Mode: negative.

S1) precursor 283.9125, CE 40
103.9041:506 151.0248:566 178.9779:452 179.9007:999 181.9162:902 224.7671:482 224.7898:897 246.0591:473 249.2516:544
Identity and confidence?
Likely inorganic or metal-containing ion. Estimated probability 0.65. RT 288 s.

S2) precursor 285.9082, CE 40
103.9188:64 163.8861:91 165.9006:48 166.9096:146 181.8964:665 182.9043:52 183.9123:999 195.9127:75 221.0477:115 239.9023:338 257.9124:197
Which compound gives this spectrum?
Likely inorganic or metal-containing ion. Estimated probability 0.80. RT 288 s.

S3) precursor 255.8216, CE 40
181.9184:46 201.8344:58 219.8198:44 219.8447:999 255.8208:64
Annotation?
Likely inorganic or metal-containing ion. Estimated probability 0.80. RT 288 s.

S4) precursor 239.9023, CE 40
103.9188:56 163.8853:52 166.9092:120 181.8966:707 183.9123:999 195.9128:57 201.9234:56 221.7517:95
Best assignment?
Likely inorganic or metal-containing ion. Estimated probability 0.80. RT 288 s.

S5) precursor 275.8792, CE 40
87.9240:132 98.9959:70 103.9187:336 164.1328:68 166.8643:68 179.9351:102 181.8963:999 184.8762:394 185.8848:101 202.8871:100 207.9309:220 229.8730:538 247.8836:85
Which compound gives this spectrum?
Likely inorganic or metal-containing ion. Estimated probability 0.80. The spectrum may be mixed. RT 288 s.

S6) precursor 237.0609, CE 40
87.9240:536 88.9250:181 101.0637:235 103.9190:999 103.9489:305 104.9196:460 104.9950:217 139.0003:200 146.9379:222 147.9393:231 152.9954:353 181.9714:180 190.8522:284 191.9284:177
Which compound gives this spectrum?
Likely inorganic or metal-containing ion. A better scan would help confirm this. Estimated probability 0.78. The spectrum may be mixed. RT 289 s.

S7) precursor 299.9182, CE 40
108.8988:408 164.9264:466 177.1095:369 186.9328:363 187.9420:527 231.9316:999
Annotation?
Likely inorganic or metal-containing ion. Estimated probability 0.65. RT 289 s.

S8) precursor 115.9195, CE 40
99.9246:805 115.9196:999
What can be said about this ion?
Likely inorganic or metal-containing ion. A better scan would help confirm this. Estimated probability 0.78. RT 290 s.

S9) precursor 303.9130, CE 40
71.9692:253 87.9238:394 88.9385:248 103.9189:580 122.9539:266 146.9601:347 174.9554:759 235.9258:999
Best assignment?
Likely inorganic or metal-containing ion. Estimated probability 0.80. RT 290 s.

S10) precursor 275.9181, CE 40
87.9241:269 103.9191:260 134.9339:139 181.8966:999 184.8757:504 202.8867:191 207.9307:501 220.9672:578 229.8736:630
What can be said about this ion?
Likely inorganic or metal-containing ion. Estimated probability 0.80. The spectrum may be mixed. RT 290 s.

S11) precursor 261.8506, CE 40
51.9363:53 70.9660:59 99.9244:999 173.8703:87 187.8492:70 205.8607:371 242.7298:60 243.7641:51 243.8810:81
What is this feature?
Likely inorganic or metal-containing ion. Estimated probability 0.80. RT 290 s.

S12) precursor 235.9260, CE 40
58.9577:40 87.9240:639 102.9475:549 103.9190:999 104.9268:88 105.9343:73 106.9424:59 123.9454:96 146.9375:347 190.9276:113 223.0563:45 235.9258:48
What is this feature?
Likely inorganic or metal-containing ion. Estimated probability 0.80. RT 291 s.

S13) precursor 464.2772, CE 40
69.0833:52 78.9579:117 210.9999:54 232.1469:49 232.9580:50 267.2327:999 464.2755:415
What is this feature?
Ion C22H43NO7P-, likely [M-H]- of C22H44NO7P; structure open. Estimated probability 0.75. RT 292 s.
Peaks: 464.2755 C22H43NO7P- precursor | 267.2327 C17H31O2- | 210.9999 C5H8O7P- | 78.9579 O3P-

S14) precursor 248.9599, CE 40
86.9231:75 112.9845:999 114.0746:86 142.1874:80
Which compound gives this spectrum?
Likely inorganic or metal-containing ion. Estimated probability 0.65. RT 293 s.

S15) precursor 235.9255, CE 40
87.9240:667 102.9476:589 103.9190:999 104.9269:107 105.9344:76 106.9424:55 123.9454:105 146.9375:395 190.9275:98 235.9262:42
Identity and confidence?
Likely inorganic or metal-containing ion. Estimated probability 0.80. RT 294 s.

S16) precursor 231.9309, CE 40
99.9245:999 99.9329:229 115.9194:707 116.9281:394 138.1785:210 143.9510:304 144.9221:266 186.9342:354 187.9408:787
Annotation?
Likely inorganic or metal-containing ion. Estimated probability 0.80. RT 295 s.

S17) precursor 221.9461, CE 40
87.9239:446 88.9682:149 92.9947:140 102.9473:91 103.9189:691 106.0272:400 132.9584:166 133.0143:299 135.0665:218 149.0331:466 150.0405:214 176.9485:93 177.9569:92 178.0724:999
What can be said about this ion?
Likely inorganic or metal-containing ion. A better scan would help confirm this. Estimated probability 0.78. RT 296 s.

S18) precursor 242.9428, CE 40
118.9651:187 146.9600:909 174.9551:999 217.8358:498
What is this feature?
Likely inorganic or metal-containing ion. Estimated probability 0.65. RT 297 s.

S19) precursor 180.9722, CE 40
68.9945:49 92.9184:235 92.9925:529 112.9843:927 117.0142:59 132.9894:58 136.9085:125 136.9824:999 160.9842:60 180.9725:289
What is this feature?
Likely inorganic or metal-containing ion. Estimated probability 0.80. RT 297 s.

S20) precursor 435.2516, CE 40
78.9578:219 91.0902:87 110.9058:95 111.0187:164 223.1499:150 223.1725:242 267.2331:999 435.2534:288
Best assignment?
Probably LPA 18:1, C21H41O7P, as [M-H]-. A better scan would help confirm this. Estimated probability 0.88. RT 298 s.
Peaks: 435.2534 C21H40O7P- precursor | 267.2331 C17H31O2- | 223.1499 C17H19- | 78.9578 O3P-

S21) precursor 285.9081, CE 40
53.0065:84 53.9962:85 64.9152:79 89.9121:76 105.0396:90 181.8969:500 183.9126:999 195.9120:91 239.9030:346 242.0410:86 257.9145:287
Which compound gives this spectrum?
Likely inorganic or metal-containing ion. Estimated probability 0.80. RT 298 s.

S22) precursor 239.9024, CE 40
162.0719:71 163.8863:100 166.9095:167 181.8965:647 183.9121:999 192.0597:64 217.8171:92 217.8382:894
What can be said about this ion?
Likely inorganic or metal-containing ion. Estimated probability 0.80. RT 299 s.

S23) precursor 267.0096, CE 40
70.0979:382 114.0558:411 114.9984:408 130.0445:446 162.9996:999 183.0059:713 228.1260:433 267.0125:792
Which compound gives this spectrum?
Composition C7H5F6O4-; not identified further. A better scan would help confirm this. Estimated probability 0.95. The spectrum may be mixed. RT 299 s.
Peaks: 114.9984 C5HF2O-

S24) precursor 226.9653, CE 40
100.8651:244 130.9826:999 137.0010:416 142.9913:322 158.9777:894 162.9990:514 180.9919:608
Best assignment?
Likely inorganic or metal-containing ion. A better scan would help confirm this. Estimated probability 0.78. The spectrum may be mixed. RT 299 s.

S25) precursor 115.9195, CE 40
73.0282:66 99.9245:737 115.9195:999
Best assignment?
Likely inorganic or metal-containing ion. Estimated probability 0.80. RT 300 s.

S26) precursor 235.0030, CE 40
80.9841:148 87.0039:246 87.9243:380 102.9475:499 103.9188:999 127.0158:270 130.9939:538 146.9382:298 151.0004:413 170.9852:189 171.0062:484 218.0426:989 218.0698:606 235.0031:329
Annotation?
Likely inorganic or metal-containing ion. Estimated probability 0.80. RT 300 s.

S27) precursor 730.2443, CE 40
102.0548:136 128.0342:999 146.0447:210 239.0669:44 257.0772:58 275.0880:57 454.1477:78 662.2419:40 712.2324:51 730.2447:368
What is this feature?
Formula candidates: C34H40N3O15- (100% of fragment height). RT 301 s.

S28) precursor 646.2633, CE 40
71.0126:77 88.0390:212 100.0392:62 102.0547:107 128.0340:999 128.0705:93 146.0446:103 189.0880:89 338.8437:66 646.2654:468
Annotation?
No annotation. The spectrum may be mixed. RT 301 s.

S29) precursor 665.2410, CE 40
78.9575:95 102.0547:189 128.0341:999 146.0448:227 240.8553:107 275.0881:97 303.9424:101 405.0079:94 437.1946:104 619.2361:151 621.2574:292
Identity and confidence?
Mass differences fit CH2O2 to 619.2361. RT 302 s.

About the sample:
Organism or sample type: Edwardsiella tarda
Mass spectrometer: Agilent 6470A
This injection: strain: ATCC 15947; material: Bacterial cells; medium: M9 minimal medium; treatment: exogenous L-arginine; time: 5 h; chromatography: Normal phase; Agilent ZORBAX Eclipse Plus C18 (100 x 2.1 mm, 3.5 µm)
Project: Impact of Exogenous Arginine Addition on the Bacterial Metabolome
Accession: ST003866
